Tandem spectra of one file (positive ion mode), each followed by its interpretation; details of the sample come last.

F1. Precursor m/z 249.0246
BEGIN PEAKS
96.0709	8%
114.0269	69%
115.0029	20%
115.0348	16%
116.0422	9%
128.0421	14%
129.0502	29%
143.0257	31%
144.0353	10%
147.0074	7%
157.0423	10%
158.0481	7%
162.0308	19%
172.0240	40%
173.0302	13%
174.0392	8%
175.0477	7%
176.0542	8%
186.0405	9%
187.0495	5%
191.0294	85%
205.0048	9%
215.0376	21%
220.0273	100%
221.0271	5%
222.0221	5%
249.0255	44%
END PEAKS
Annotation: Precursor loses H2S to 215.0376. Formula: undetermined. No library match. RT 383 s.

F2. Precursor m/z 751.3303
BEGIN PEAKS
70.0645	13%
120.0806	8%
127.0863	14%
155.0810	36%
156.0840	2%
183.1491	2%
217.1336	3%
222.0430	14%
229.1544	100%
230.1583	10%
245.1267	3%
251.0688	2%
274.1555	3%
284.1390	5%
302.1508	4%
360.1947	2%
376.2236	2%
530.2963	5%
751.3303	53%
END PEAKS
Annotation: Fragments with one fitting formula: 155.0810 C7H11N2O2+, 127.0863 C6H11N2O+, 120.0806 C8H10N+, 70.0645 C4H8N+. Formula: undetermined. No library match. RT 441 s.

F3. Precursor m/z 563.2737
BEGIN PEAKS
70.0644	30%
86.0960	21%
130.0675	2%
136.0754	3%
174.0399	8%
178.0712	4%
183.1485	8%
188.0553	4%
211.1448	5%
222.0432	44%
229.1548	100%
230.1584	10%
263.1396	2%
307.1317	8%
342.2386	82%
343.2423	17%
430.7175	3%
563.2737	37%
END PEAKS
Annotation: Fragments with one fitting formula: 174.0399 C7H4N5O+, 86.0960 C5H12N+, 70.0644 C4H8N+. Formula: undetermined. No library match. RT 380 s.

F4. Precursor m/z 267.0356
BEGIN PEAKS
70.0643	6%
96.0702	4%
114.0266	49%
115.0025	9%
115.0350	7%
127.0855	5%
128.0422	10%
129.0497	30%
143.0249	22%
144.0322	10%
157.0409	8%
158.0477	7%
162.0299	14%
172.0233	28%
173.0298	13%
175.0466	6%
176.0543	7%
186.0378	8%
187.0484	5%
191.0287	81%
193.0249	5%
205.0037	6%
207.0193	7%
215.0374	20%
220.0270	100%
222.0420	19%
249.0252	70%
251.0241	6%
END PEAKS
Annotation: Precursor loses H2O to 249.0252. Fragments with one fitting formula: 172.0233 C6H6NO5+, 115.0025 C4H3O4+, 70.0643 C4H8N+. Formula: undetermined. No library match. RT 354 s.

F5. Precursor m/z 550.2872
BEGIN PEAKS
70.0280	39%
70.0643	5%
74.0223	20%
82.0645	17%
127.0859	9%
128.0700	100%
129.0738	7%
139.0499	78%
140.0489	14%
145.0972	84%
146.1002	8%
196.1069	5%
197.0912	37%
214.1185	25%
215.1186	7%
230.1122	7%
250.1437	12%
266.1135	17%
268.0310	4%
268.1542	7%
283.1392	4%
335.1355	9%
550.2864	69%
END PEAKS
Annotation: Fragments with one fitting formula: 139.0499 C6H7N2O2+, 128.0700 C6H10NO2+, 127.0859 C6H11N2O+, 82.0645 C5H8N+, 70.0280 C3H4NO+. Formula: undetermined. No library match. RT 449 s.

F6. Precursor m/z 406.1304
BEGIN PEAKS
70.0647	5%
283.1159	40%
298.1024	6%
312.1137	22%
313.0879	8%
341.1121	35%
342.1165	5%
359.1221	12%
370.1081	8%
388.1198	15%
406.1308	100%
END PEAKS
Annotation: Precursor loses H2O to 388.1198, 2 H2O to 370.1081. Fragments with one fitting formula: 70.0647 C4H8N+. Formula: undetermined. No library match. RT 436 s.

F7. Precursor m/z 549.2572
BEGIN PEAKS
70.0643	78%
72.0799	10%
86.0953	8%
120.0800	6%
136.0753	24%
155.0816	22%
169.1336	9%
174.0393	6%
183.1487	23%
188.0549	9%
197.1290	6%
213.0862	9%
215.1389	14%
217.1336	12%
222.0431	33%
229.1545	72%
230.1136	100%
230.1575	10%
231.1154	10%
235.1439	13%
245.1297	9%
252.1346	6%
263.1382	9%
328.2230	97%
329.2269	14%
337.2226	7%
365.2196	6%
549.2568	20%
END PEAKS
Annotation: Fragments with one fitting formula: 174.0393 C6H8NO5+, 136.0753 C8H10NO+, 120.0800 C8H10N+, 70.0643 C4H8N+. Formula: undetermined. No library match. RT 361 s.

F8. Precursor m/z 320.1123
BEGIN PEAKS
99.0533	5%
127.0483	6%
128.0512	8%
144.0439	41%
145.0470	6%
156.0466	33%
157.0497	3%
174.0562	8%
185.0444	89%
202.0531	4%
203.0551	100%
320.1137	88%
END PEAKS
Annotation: Ranked ion formulas (unconfirmed): C17H22NOS2+ 0.33. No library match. RT 438 s.

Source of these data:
Sample origin: Burkholderia cenocepacia
Instrument: impact II
Medium: M9 minimal medium
Genotype: wild type
Extract: C18 SPE
Method: positive mode, impact II
Strain: J2315
Dataset: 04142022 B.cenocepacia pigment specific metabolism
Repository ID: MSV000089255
